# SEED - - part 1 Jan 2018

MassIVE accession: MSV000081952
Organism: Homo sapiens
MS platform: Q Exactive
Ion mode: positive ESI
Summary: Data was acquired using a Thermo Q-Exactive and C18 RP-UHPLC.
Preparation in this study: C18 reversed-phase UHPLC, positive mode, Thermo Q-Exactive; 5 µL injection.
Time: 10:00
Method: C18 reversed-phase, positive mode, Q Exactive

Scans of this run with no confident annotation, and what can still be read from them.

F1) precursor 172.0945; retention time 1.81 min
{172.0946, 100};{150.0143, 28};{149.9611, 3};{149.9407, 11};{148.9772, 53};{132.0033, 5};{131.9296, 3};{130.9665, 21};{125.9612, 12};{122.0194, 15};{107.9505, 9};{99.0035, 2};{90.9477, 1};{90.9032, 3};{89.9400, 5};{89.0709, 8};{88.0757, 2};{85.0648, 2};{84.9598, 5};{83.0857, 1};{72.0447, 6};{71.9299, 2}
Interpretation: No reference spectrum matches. No formula scored well.

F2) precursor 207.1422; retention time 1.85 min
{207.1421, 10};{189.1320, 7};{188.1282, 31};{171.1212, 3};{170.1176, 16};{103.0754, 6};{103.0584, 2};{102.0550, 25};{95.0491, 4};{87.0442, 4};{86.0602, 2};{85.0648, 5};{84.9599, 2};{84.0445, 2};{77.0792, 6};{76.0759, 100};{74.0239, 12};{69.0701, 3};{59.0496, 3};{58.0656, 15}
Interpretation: [M+H]+ of C9H19NO4, probably Dexpanthenol, CC(C)(CO)C(O)C(=O)NCCCO. Likely class: Fatty Acyls. What was isolated is the M+1 isotope of that ion. (p = 0.79)

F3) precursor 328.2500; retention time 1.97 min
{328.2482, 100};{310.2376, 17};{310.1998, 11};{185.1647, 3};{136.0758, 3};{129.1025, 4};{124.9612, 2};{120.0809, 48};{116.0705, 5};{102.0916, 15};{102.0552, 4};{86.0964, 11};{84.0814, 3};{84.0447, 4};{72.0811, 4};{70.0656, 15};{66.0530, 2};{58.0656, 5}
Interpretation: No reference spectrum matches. No formula scored well. By mass alone: 120.0809 C8H10N+, 116.0705 C5H10NO2+, 102.0916 C5H12NO+, 102.0552 C4H8NO2+, 86.0964 C5H12N+, 84.0814 C5H10N+, 84.0447 C4H6NO+, 72.0811 C4H10N+, 70.0656 C4H8N+, 58.0656 C3H8N+.

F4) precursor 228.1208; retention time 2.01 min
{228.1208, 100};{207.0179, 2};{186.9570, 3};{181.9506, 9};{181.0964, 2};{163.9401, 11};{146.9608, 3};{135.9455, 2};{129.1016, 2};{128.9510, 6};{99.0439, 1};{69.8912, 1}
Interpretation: Reads as inorganic or metal-containing ion. (p = 0.80)

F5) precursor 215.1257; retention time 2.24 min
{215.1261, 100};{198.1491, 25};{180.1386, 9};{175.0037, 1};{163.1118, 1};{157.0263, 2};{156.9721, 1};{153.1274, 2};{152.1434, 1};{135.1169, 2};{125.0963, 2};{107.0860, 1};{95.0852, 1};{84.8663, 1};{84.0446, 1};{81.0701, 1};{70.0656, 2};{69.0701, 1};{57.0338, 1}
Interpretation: The ion is C9H20NaO4+. This ion alone may not settle the call.

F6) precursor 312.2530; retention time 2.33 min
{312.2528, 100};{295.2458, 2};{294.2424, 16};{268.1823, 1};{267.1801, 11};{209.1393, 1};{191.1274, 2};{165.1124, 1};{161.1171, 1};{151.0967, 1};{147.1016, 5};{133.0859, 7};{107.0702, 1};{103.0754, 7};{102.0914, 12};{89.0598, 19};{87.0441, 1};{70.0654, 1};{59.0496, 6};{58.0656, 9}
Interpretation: Best ion formula, uncertain: C18H34NO3+. (p = 0.88).
Peaks:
  58.0656 C3H8N+
  59.0496 C3H7O+
  87.0441 C4H7O2+
  102.0914 C5H12NO+
  103.0754 C5H11O2+
  107.0702 C4H11O3+
  147.1016 C7H15O3+ loss of C11H19N
  294.2424 C18H32NO2+ loss of H2O
  312.2528 precursor

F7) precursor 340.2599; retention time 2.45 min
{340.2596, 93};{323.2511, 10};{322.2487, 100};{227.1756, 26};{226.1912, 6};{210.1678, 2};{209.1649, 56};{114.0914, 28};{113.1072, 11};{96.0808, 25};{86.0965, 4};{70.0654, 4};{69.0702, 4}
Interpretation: [M+H]+ of C18H33N3O3, probably O=C1CCCCCNC(=O)CCCCCNC(=O)CCCCCN1. Likely class: Lactams. (p = 0.75).
Chance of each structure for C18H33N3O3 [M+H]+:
  O=C1CCCCCNC(=O)CCCCCNC(=O)CCCCCN1, p=0.75
  none of these, p=0.25
Peaks:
  69.0702 C5H9+
  86.0965 C5H12N+
  96.0808 C6H10N+
  113.1072 C6H13N2+
  114.0914 C6H12NO+
  209.1649 C12H21N2O+ loss of C6H13NO2
  226.1912 C12H24N3O+ loss of C6H10O2
  227.1756 C12H23N2O2+ loss of C6H11NO
  322.2487 C18H32N3O2+ loss of H2O
  340.2596 precursor

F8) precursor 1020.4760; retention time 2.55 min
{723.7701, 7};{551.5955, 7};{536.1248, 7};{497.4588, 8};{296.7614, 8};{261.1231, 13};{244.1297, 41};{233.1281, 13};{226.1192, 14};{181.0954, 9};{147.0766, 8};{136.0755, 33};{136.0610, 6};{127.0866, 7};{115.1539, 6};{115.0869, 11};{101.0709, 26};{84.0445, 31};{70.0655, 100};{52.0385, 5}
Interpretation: Best ion formula, uncertain: C48H66N11O14+. (p = 0.56).
Peaks:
  70.0655 C4H8N+
  84.0445 C4H6NO+
  101.0709 C4H9N2O+
  115.0869 C5H11N2O+
  127.0866 C6H11N2O+
  136.0755 C8H10NO+
  147.0766 C5H11N2O3+
  226.1192 C10H16N3O3+
  233.1281 C13H17N2O2+
  261.1231 C14H17N2O3+

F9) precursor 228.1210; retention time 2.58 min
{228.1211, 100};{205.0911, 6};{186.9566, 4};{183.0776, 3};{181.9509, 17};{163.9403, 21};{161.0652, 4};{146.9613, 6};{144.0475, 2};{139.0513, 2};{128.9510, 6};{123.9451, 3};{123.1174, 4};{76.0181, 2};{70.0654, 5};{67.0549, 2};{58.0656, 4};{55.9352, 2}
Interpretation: The ion is C9H19NNaO4+. This ion alone may not settle the call.

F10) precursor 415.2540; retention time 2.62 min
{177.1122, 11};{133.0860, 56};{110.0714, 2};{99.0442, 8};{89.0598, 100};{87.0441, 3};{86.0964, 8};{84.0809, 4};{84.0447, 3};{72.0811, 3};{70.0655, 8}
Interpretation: [M+H]+ of C18H38O10, probably Nonaethylene glycol, OCCOCCOCCOCCOCCOCCOCCOCCOCCO. Likely class: Organooxygen compounds. (p = 0.90).
Chance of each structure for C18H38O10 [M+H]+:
  Nonaethylene glycol, OCCOCCOCCOCCOCCOCCOCCOCCOCCO, p=0.90
  none of these, p=0.10
Peaks:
  89.0598 C4H9O2+ (piece *CCOCCO)
  99.0442 C5H7O2+
  133.0860 C6H13O3+ (piece *CCOCCOCCO)
  177.1122 C8H17O4+ (piece *CCOCCOCCOCCO)

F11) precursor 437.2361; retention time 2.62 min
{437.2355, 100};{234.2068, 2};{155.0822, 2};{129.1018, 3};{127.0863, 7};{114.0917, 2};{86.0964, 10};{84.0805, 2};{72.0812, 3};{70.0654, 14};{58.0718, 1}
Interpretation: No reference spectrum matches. No formula scored well. By mass alone: 114.0917 C6H12NO+, 86.0964 C5H12N+, 84.0805 C5H10N+, 72.0812 C4H10N+, 70.0654 C4H8N+.

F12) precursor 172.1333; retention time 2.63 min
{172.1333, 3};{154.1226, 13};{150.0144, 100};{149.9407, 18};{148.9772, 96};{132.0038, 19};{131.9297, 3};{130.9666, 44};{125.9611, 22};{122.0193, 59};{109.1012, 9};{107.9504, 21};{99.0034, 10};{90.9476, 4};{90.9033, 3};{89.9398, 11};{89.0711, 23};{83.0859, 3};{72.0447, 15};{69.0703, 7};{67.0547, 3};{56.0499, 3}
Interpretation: The ion is C9H18NO2+. Some main peaks are unassigned, so the spectrum may be mixed.

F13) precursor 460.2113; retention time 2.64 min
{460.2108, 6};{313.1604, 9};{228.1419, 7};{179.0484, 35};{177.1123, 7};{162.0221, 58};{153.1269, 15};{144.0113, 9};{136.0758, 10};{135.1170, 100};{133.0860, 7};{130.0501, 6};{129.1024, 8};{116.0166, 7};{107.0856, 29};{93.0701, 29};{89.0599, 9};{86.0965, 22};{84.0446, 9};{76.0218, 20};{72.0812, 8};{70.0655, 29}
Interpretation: Likely formula C20H33N3O7S ([M+H]+, ion C20H34N3O7S+). Likely class: Carboxylic acids and derivatives. (p = 0.71).
Peaks:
  70.0655 C4H8N+
  72.0812 C4H10N+
  76.0218 C2H6NS+
  84.0446 C4H6NO+
  86.0965 C5H12N+
  89.0599 C4H9O2+
  93.0701 C7H9+
  107.0856 C8H11+
  116.0166 C4H6NOS+
  129.1024 C6H13N2O+
  130.0501 C5H8NO3+
  133.0860 C6H13O3+
  135.1170 C10H15+
  136.0758 C8H10NO+
  144.0113 C5H6NO2S+
  153.1269 C10H17O+
  162.0221 C5H8NO3S+
  177.1123 C8H17O4+
  228.1419 C12H22NOS+
  460.2108 precursor

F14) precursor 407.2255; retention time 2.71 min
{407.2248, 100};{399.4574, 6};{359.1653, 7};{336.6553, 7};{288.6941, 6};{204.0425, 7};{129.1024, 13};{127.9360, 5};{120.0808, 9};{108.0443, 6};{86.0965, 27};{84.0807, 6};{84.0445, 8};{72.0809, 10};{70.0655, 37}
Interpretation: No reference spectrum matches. No formula scored well. By mass alone: 129.1024 C6H13N2O+, 120.0808 C8H10N+, 86.0965 C5H12N+, 84.0807 C5H10N+, 84.0445 C4H6NO+, 72.0809 C4H10N+, 70.0655 C4H8N+.

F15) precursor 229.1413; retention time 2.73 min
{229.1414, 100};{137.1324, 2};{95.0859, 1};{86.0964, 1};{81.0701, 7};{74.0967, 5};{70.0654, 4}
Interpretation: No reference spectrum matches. No formula scored well. By mass alone: 86.0964 C5H12N+, 74.0967 C4H12N+, 70.0654 C4H8N+.

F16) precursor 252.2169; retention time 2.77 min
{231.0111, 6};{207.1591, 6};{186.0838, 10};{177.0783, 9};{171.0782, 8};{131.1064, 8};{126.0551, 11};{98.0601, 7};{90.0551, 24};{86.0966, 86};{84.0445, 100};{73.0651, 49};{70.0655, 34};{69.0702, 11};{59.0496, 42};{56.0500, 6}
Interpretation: The ion is C12H30NO4+. Likely class: Organooxygen compounds. A better scan would help confirm this. (p = 0.91).
Peaks:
  59.0496 C3H7O+ loss of C9H23NO3
  69.0702 C5H9+ loss of C7H21NO4
  73.0651 C4H9O+ loss of C8H21NO3
  131.1064 C7H15O2+ loss of C5H15NO2
  207.1591 C10H23O4+ loss of C2H7N

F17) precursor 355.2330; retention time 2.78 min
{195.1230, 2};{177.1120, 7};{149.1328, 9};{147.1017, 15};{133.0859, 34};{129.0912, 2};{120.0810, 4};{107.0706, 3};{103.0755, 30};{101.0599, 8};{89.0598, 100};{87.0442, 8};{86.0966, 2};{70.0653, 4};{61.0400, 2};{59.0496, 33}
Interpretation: Tentatively COCCOCCOCCOCCOCCOCCOCCCO or a related isomer (C16H34O8, [M+H]+). Likely class: Organooxygen compounds. (p = 0.51).
Chance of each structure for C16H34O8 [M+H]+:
  COCCOCCOCCOCCOCCOCCOCCOC, p=0.23
  COCCOCCOCCOCCOCCOCCOCCCO, p=0.05
  none of these, p=0.72
Peaks:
  59.0496 C3H7O+
  87.0442 C4H7O2+
  89.0598 C4H9O2+
  101.0599 C5H9O2+
  103.0755 C5H11O2+
  133.0859 C6H13O3+
  147.1017 C7H15O3+
  149.1328 C11H17+
  177.1120 C8H17O4+ loss of C8H18O4

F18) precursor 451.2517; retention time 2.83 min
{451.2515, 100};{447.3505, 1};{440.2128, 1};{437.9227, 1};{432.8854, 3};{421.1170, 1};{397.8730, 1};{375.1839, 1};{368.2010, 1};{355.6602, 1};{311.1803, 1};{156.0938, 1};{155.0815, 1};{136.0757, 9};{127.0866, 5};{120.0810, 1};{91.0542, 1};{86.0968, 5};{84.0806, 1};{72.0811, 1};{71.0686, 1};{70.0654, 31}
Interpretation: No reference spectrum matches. No formula scored well. By mass alone: 136.0757 C8H10NO+, 127.0866 C6H11N2O+, 86.0968 C5H12N+, 70.0654 C4H8N+.

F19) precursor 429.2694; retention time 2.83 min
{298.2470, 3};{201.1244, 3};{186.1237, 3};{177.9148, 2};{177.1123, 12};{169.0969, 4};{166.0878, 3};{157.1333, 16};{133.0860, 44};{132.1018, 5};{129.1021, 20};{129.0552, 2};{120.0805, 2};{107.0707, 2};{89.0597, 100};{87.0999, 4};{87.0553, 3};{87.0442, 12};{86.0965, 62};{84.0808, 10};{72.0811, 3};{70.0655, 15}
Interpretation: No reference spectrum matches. No formula scored well. By mass alone: 133.0860 C6H13O3+, 89.0597 C4H9O2+, 87.0442 C4H7O2+, 86.0965 C5H12N+, 84.0808 C5H10N+, 70.0655 C4H8N+.

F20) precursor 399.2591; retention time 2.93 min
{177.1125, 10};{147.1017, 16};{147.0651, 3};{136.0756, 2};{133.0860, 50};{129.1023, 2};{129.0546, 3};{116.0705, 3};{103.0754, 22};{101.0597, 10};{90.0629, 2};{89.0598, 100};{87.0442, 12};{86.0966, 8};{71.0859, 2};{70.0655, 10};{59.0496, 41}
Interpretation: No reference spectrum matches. Formula candidates: C19H35N4O5+ (score 0.16, explains 96%). By mass alone: 147.1017 C7H15O3+, 133.0860 C6H13O3+, 103.0754 C5H11O2+, 101.0597 C5H9O2+, 89.0598 C4H9O2+, 87.0442 C4H7O2+, 86.0966 C5H12N+, 70.0655 C4H8N+, 59.0496 C3H7O+.

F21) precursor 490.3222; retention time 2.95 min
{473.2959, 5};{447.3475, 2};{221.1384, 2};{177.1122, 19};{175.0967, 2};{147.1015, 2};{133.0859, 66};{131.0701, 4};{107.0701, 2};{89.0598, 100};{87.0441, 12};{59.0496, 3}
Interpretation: [M+NH4]+ of C21H44O11, probably COCCOCCOCCOCCOCCOCCOCCOCCOCCOCCO. Likely class: Organooxygen compounds. (p = 0.72).
Chance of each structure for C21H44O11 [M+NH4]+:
  COCCOCCOCCOCCOCCOCCOCCOCCOCCOCCO, p=0.72
  none of these, p=0.28
Peaks:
  87.0441 C4H7O2+
  89.0598 C4H9O2+
  133.0859 C6H13O3+
  177.1122 C8H17O4+
  473.2959 C21H45O11+ loss of NH3

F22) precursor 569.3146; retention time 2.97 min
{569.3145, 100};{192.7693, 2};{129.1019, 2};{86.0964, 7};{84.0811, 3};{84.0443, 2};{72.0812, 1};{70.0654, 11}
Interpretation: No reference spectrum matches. No formula scored well. By mass alone: 86.0964 C5H12N+, 84.0811 C5H10N+, 84.0443 C4H6NO+, 72.0812 C4H10N+, 70.0654 C4H8N+.
